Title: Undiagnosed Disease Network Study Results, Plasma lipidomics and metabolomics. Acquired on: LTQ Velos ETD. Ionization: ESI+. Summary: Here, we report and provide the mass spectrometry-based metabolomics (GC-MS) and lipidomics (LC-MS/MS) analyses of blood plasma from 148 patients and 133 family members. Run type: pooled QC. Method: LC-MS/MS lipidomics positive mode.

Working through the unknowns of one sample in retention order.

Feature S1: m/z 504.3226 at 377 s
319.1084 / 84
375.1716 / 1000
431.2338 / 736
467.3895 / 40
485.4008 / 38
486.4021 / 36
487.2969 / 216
Tentative composition C29H47NO4P+.
Peak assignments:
- m/z 319.1084 C17H20O4P+
- m/z 375.1716 C21H28O4P+
- m/z 431.2338 C25H36O4P+ (C4H11N lost)
- m/z 487.2969 C29H44O4P+ (NH3 lost)
Ranked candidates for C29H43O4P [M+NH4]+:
- CC(C)(C)c1cc2c(c(C(C)(C)C)c1)OP(=O)(O)Oc1c(cc(C(C)(C)C)cc1C(C)(C)C)C2: 0.47
- not listed: 0.53

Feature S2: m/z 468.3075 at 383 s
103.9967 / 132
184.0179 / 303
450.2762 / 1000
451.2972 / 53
Ion formula C22H47NO7P+; adduct and structure open. A better scan would help confirm this.

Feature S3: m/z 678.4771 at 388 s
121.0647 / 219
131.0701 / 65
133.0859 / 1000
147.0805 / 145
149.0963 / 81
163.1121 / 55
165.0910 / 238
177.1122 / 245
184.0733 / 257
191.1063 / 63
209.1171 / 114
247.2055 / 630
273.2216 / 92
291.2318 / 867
[M+NH4]+ of C35H64O11; a weak lead is CCCCCCCCCc1ccc(OCCOCCOCCOCCOCCOCCOCCOCCOCCOCCO)cc1 or something close to it. Likely class: Phenol ethers.
Peak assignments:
- m/z 121.0647 C8H9O+
- m/z 131.0701 C6H11O3+
- m/z 133.0859 C6H13O3+
- m/z 147.0805 C10H11O+
- m/z 149.0963 C10H13O+
- m/z 163.1121 C11H15O+
- m/z 165.0910 C10H13O2+
- m/z 177.1122 C8H17O4+
- m/z 184.0733 C9H12O4+•
- m/z 191.1063 C12H15O2+
- m/z 209.1171 C12H17O3+
- m/z 247.2055 C17H27O+
- m/z 273.2216 C19H29O+
- m/z 291.2318 C19H31O2+
Ranked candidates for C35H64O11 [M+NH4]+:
- CCCCCCCCCc1ccc(OCCOCCOCCOCCOCCOCCOCCOCCOCCOCCO)cc1: 0.34
- CC(C)CC(C)CC(C)c1ccc(OCCOCCOCCOCCOCCOCCOCCOCCOCCOCCO)cc1: 0.06
- CCC(C)CCC(CC)c1ccc(OCCOCCOCCOCCOCCOCCOCCOCCOCCOCCO)cc1: 0.06
- CCCCCCC(C)(C)c1ccc(OCCOCCOCCOCCOCCOCCOCCOCCOCCOCCO)cc1: 0.04
- CC(C)CCCCCCc1ccc(OCCOCCOCCOCCOCCOCCOCCOCCOCCOCCO)cc1: 0.03
- not listed: 0.47

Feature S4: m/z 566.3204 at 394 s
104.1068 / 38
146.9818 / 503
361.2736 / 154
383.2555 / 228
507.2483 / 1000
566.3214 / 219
Likely the lipid LPC 20:4 (C28H50NO7P, [M+Na]+).
Peak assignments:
- m/z 146.9818 C2H5NaO4P+
- m/z 361.2736 C23H37O3+
- m/z 507.2483 C25H41NaO7P+ (C3H9N lost)
- m/z 566.3214 C28H50NNaO7P+ precursor

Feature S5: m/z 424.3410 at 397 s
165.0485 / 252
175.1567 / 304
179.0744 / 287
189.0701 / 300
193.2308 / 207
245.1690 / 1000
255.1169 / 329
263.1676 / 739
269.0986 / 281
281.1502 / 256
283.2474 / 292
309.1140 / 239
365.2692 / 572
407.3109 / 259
Tentative composition C25H46NO4+.

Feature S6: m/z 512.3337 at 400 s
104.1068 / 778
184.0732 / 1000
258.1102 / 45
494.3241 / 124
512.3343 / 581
A weak lead: LPC 16:0;O, C24H50NO8P, [M+H]+.
Peak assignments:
- m/z 104.1068 C5H14NO+
- m/z 184.0732 C5H15NO4P+
- m/z 258.1102 C8H21NO6P+
- m/z 494.3241 C24H49NO7P+ (H2O lost)
- m/z 512.3343 C24H51NO8P+ precursor

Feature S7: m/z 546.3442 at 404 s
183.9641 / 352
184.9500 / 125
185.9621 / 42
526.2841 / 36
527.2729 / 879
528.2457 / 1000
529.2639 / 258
Tentative composition C28H51NO7P+. What was isolated is the M+2 isotope of that ion.

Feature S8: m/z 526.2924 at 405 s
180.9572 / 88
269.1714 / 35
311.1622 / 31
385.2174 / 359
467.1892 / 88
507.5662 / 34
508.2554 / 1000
Tentative composition C30H36N7O2+. A better scan would help confirm this.

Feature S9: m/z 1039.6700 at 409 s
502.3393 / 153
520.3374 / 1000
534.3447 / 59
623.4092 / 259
Tentative composition C52H101N2O14P2+. A better scan would help confirm this. Much of the strong signal is not assigned to this ion.

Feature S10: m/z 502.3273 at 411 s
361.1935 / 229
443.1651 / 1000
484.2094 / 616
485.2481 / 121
Tentative composition C26H49NO6P+. A better scan would help confirm this.

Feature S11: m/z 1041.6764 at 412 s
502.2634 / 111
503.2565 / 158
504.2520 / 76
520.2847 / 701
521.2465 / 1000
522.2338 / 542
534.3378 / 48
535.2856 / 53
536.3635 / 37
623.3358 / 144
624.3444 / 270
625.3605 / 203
Tentative composition C52H101N2O14P2+. What was isolated is the M+2 isotope of that ion.

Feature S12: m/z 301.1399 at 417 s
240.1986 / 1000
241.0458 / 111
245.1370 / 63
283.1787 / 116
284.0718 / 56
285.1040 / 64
Tentative composition C16H22NaO4+. A better scan would help confirm this.

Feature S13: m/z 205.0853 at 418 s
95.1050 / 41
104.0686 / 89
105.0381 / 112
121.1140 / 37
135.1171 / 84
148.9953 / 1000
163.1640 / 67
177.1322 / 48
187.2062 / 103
Tentative composition C12H13O3+. A better scan would help confirm this. Much of the strong signal is not assigned to this ion.

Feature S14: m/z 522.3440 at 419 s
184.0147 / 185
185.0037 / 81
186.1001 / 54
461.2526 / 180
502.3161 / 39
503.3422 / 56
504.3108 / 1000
Tentative composition C26H51NO7P+. What was isolated is the M+2 isotope of that ion.

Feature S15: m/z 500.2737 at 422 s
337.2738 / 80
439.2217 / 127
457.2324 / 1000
A weak lead: LPE 18:2, C23H44NO7P, [M+Na]+.
Peak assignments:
- m/z 337.2738 C21H37O3+
- m/z 439.2217 C21H37NaO6P+ (C2H7NO lost)
- m/z 457.2324 C21H39NaO7P+ (C2H5N lost)

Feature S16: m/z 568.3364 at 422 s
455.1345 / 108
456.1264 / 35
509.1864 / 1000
Tentative composition C28H52NNaO7P+. Another ion of the same compound would help confirm this. Much of the strong signal is not assigned to this ion.

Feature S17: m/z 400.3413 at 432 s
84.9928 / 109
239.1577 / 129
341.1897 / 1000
Ion formula C23H46NO4+; adduct and structure open. Much of the strong signal is not assigned to this ion.

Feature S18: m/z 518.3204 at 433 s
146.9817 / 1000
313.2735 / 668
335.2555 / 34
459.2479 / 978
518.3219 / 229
A weak lead: LPC 16:0, C24H50NO7P, [M+Na]+.
Peak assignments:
- m/z 146.9817 C2H5NaO4P+
- m/z 313.2735 C19H37O3+
- m/z 459.2479 C21H41NaO7P+ (C3H9N lost)
- m/z 518.3219 C24H50NNaO7P+ precursor

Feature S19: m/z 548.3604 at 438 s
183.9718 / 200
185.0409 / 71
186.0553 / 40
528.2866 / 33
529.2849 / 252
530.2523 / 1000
Tentative composition C28H53NO7P+. What was isolated is the M+2 isotope of that ion.

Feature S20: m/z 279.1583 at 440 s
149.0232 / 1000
[M+H]+ of C16H22O4; a weak lead is Dibutyl phthalate, CCCCOC(=O)c1ccccc1C(=O)OCCCC or something close to it. Likely class: Benzene and substituted derivatives.
Peak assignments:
- m/z 149.0232 C8H5O3+
Ranked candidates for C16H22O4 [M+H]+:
- Dibutyl phthalate, CCCCOC(=O)c1ccccc1C(=O)OCCCC: 0.52
- Diisobutyl phthalate, CC(C)COC(=O)c1ccccc1C(=O)OCC(C)C: 0.07
- MEHP, CCCCC(CC)COC(=O)c1ccccc1C(=O)O: 0.05
- not listed: 0.36

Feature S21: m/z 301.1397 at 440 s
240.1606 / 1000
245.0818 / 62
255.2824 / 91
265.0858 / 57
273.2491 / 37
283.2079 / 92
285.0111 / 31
Tentative composition C16H22NaO4+. Another ion of the same compound would help confirm this.

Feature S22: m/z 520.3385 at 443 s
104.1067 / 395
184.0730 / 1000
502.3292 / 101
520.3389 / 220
Likely formula C26H50NO7P ([M+H]+, ion C26H51NO7P+). Likely class: Glycerophospholipids.
Peak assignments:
- m/z 104.1067 C5H14NO+
- m/z 184.0730 C5H15NO4P+
- m/z 502.3292 C26H49NO6P+ (H2O lost)
- m/z 520.3389 C26H51NO7P+ precursor

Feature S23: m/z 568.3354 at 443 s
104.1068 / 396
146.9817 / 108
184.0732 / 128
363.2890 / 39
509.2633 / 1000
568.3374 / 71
Likely formula C28H52NO7P ([M+Na]+, ion C28H52NNaO7P+). Likely class: Glycerophospholipids.
Peak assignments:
- m/z 104.1068 C5H14NO+
- m/z 146.9817 C2H5NaO4P+
- m/z 509.2633 C25H43NaO7P+ (C3H9N lost)
- m/z 568.3374 C28H52NNaO7P+ precursor

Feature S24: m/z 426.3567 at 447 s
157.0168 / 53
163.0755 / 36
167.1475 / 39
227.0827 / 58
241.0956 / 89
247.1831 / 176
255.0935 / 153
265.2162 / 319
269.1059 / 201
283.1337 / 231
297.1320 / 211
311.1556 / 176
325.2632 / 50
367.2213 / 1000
Tentative composition C25H48NO4+. Much of the strong signal is not assigned to this ion.

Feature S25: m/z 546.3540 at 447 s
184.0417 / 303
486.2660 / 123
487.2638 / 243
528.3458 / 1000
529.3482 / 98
A weak lead: LPC 20:3, C28H52NO7P, [M+H]+. A better scan would help confirm this.
Peak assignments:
- m/z 528.3458 C28H51NO6P+ (H2O lost)

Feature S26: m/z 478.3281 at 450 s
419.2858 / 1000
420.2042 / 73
Tentative composition C24H49NO6P+.

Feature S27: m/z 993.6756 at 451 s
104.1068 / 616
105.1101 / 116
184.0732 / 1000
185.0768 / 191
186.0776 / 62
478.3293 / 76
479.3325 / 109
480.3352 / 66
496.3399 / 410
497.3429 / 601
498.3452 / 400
Tentative composition C48H101N2O14P2+. What was isolated is the M+2 isotope of that ion.

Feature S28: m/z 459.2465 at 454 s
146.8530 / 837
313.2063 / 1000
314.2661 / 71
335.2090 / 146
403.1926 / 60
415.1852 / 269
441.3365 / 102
Likely formula C21H41O7P ([M+Na]+, ion C21H41NaO7P+). Likely class: Glycerophospholipids. A better scan would help confirm this.
Peak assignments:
- m/z 415.1852 C18H33NaO7P+ (C3H8 lost)
Ranked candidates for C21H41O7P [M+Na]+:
- C=COP(=O)(O)OCC(O)COC(=O)CCCCCCCCCCCCCCC: 0.18
- CCCCCCCCCCCCCCCC(=O)OCC(O)COP1(=O)OCCO1 (in silico): 0.07
- not listed: 0.75

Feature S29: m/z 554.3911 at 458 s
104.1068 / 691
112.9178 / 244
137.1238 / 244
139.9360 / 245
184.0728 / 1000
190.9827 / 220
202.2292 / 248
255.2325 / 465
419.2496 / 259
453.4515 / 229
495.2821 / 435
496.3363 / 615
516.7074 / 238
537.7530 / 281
Tentative composition C26H57N3O7P+. A better scan would help confirm this.
